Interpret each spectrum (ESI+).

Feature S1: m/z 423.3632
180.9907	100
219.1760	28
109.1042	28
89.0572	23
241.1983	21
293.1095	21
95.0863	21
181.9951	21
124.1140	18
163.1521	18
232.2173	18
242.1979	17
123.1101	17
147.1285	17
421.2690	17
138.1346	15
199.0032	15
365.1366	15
Ion formula probably C30H47O+. This scan alone may not settle the call. Some main peaks are unassigned, so the spectrum may be mixed. Retention 507 s.

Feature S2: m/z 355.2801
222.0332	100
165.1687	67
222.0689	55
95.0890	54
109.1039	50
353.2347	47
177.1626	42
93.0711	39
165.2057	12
Ion formula probably C21H39O4+. This scan alone may not settle the call. Retention 528 s.

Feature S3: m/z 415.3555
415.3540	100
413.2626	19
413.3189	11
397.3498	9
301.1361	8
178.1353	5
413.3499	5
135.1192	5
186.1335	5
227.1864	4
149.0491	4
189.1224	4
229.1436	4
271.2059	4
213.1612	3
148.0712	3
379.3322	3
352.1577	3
Ion formula probably C28H47O2+. This scan alone may not settle the call. Retention 502 s.

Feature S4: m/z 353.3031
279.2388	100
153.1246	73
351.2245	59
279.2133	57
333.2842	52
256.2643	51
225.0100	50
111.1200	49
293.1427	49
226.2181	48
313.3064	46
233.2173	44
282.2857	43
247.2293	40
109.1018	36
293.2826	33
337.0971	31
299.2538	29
Ion formula probably C22H41O3+. This scan alone may not settle the call. Retention 495 s.

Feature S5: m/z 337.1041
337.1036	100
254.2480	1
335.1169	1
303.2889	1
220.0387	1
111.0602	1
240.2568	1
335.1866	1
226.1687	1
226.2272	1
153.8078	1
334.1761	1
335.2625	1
Ion formula probably C18H18NaO5+. Another ion of the same compound would help confirm this. Retention 508 s.

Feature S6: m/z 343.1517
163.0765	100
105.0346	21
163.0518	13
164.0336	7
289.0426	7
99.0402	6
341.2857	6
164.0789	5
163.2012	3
Likely Di(propylene glycol) dibenzoate, CC(COCC(C)OC(=O)c1ccccc1)OC(=O)c1ccccc1 (C20H22O5, [M+H]+). This scan alone may not settle the call. Retention 518 s.
Candidates for C20H22O5 [M+H]+, with the chance of each: Di(propylene glycol) dibenzoate, CC(COCC(C)OC(=O)c1ccccc1)OC(=O)c1ccccc1: 76%; 2-(2-benzoyloxypropoxy)propyl benzoate, CC(COC(=O)c1ccccc1)OCC(C)OC(=O)c1ccccc1: 4%; other: 20%
Assigned peaks: 163.0765 C10H11O2+ from *CC(C)OC(=O)c1ccccc1; 105.0346 C7H5O+ benzoyl

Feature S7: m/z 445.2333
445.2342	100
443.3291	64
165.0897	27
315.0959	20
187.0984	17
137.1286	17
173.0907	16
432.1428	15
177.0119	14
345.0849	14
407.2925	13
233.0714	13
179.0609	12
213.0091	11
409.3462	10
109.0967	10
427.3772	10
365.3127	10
Ion formula probably C20H39NaO7P+. Another ion of the same compound would help confirm this. Retention 528 s.

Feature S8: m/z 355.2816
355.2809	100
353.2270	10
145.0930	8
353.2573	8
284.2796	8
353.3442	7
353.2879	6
Ion formula probably C21H39O4+. This scan alone may not settle the call. Retention 525 s.

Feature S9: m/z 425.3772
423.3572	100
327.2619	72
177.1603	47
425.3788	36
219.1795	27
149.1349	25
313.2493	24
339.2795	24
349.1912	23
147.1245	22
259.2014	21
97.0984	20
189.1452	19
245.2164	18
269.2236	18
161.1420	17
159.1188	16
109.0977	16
Ion formula probably C30H49O+. This scan alone may not settle the call. Some main peaks are unassigned, so the spectrum may be mixed. Retention 502 s.

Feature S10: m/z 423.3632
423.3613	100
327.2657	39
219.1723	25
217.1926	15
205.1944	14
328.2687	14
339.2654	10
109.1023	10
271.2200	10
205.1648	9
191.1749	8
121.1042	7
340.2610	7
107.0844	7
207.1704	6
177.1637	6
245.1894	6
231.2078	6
Ion C30H47O+, likely [M+H]+ of C30H46O; structure open. This scan alone may not settle the call. Retention 503 s.
Assigned peaks: 423.3613 precursor; 339.2654 C24H35O+; 327.2657 C23H35O+; 245.1894 C17H25O+; 219.1723 C15H23O+; 205.1944 C15H25+; 177.1637 C13H21+; 109.1023 C8H13+; 107.0844 C8H11+

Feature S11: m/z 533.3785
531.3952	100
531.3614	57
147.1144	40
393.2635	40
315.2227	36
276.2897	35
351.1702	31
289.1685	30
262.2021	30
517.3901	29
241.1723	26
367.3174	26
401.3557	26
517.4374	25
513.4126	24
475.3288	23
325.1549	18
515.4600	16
Ion formula probably C30H54NaO6+. Another ion of the same compound would help confirm this. Retention 500 s.

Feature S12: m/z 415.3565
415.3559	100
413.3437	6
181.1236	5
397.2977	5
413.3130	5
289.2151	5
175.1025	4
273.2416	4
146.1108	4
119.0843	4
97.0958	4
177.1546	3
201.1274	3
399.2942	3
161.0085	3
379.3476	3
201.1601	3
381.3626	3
Ion formula probably C28H47O2+. This scan alone may not settle the call. Retention 501 s.

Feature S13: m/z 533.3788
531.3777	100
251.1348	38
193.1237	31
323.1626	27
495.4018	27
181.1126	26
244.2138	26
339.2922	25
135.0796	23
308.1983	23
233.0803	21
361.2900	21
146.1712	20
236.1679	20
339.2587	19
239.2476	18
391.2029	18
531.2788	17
Ion formula probably C30H54NaO6+. Another ion of the same compound would help confirm this. Retention 499 s.

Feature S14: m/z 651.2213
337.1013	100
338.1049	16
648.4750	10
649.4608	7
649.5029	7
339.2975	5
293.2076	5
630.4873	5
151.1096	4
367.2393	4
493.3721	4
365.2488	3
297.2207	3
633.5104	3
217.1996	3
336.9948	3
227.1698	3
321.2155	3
Ion formula probably C36H36NaO10+. This scan alone may not settle the call. Retention 528 s.
Assigned peaks: 151.1096 C8H16NaO+

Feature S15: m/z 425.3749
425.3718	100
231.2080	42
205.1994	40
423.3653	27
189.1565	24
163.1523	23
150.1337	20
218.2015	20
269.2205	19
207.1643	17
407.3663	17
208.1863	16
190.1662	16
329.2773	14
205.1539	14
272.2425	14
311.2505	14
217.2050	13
Precursor loses H2O to 407.3663. Retention 497 s.

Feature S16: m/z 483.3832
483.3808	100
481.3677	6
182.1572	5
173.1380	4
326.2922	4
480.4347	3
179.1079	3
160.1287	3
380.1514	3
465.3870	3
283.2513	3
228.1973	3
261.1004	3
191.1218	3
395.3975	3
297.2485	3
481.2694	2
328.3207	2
Ion formula probably C30H52NaO3+. Another ion of the same compound would help confirm this. Retention 508 s.

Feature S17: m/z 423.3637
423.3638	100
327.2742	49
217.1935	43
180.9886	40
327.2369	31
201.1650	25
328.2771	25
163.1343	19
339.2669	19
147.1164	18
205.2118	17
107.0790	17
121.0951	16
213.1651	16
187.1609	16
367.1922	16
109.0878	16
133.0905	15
Ion formula probably C30H47O+. This scan alone may not settle the call. Some main peaks are unassigned, so the spectrum may be mixed. Retention 506 s.

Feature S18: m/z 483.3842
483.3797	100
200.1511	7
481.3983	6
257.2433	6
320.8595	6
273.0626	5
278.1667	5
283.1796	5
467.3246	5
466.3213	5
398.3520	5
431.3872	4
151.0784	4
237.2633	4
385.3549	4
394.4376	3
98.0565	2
Ion formula probably C30H52NaO3+. Another ion of the same compound would help confirm this. Retention 509 s.

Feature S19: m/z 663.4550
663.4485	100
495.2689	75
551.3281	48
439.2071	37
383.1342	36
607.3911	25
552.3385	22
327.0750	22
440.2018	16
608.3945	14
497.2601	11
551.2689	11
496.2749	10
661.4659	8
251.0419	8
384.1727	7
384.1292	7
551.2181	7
Ion C42H64O4P+, likely [M+H]+ of C42H63O4P; structure open. Likely class: Organic phosphoric acids and derivatives. Retention 523 s.
Candidates for C42H63O4P [M+H]+, with the chance of each: Tris(2,4-di-tert-butylphenyl)phosphate, CC(C)(C)c1ccc(OP(=O)(Oc2ccc(C(C)(C)C)cc2C(C)(C)C)Oc2ccc(C(C)(C)C)cc2C(C)(C)C)c(C(C)(C)C)c1: 43%; tris(2,6-ditert-butylphenyl) phosphate, CC(C)(C)c1cccc(C(C)(C)C)c1OP(=O)(Oc1c(C(C)(C)C)cccc1C(C)(C)C)Oc1c(C(C)(C)C)cccc1C(C)(C)C: 4%; tris(2,5-ditert-butylphenyl) phosphate, CC(C)(C)c1ccc(C(C)(C)C)c(OP(=O)(Oc2cc(C(C)(C)C)ccc2C(C)(C)C)Oc2cc(C(C)(C)C)ccc2C(C)(C)C)c1: 3%; other: 50%
Assigned peaks: 663.4485 precursor; 607.3911 C38H56O4P+; 551.3281 C34H48O4P+; 495.2689 C30H40O4P+; 439.2071 C26H32O4P+; 327.0750 C18H16O4P+

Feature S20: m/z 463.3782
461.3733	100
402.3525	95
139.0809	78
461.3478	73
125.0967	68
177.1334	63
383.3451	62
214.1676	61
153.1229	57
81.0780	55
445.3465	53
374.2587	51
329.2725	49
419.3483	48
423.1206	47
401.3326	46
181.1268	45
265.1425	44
Ion formula probably C29H51O4+. This scan alone may not settle the call. Some main peaks are unassigned, so the spectrum may be mixed. Retention 513 s.

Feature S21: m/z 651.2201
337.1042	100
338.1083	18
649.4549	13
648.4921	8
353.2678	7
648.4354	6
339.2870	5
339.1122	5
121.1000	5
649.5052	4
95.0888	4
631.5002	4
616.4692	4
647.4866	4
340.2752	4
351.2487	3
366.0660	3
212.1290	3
Ion formula C36H36NaO10+; adduct and structure open. This scan alone may not settle the call. Retention 530 s.

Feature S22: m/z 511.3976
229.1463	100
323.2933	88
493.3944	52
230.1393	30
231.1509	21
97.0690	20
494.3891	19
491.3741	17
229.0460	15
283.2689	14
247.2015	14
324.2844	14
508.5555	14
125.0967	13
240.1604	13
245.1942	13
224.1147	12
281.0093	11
Ion formula C30H55O6+; adduct and structure open. This scan alone may not settle the call. Some main peaks are unassigned, so the spectrum may be mixed. Retention 508 s.

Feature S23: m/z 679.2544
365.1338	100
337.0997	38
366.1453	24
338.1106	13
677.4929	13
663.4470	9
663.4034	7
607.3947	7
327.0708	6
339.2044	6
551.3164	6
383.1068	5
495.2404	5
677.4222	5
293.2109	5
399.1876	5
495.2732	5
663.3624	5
Candidate ion formulas, none certain: C33H43O15+ (score 0.20, explains 64%). Retention 518 s.

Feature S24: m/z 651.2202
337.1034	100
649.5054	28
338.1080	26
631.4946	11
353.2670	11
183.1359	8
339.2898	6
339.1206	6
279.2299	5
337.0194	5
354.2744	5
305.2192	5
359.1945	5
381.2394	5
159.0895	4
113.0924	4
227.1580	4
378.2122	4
Ion formula C36H36NaO10+; adduct and structure open. This scan alone may not settle the call. Retention 523 s.
Assigned peaks: 183.1359 C9H20NaO2+

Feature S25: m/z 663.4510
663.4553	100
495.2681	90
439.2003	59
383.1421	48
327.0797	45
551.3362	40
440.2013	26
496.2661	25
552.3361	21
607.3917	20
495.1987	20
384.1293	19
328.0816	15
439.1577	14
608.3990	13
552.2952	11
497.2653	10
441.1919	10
Ion C42H64O4P+, likely [M+H]+ of C42H63O4P; structure open. Likely class: Organic phosphoric acids and derivatives. Retention 521 s.
Candidates for C42H63O4P [M+H]+, with the chance of each: Tris(2,4-di-tert-butylphenyl)phosphate, CC(C)(C)c1ccc(OP(=O)(Oc2ccc(C(C)(C)C)cc2C(C)(C)C)Oc2ccc(C(C)(C)C)cc2C(C)(C)C)c(C(C)(C)C)c1: 41%; tris(2,5-ditert-butylphenyl) phosphate, CC(C)(C)c1ccc(C(C)(C)C)c(OP(=O)(Oc2cc(C(C)(C)C)ccc2C(C)(C)C)Oc2cc(C(C)(C)C)ccc2C(C)(C)C)c1: 4%; tris(2,6-ditert-butylphenyl) phosphate, CC(C)(C)c1cccc(C(C)(C)C)c1OP(=O)(Oc1c(C(C)(C)C)cccc1C(C)(C)C)Oc1c(C(C)(C)C)cccc1C(C)(C)C: 4%; CC(C)(C)c1cc(OP(=O)(Oc2ccc(C(C)(C)C)cc2C(C)(C)C)Oc2ccc(C(C)(C)C)cc2C(C)(C)C)cc(C(C)(C)C)c1: 3%; other: 48%
Assigned peaks: 663.4553 precursor; 607.3917 C38H56O4P+; 495.2681 C30H40O4P+; 439.2003 C26H32O4P+; 383.1421 C22H24O4P+

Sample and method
Sample origin: Homo sapiens
Mass spectrometer: maXis
Sample: treatment: decomposition of donor body outdoors; clinical group: deceased; material: skin swab; method: reverse phase C18, positive ESI, maXis II; extract: 80% methanol
Dataset: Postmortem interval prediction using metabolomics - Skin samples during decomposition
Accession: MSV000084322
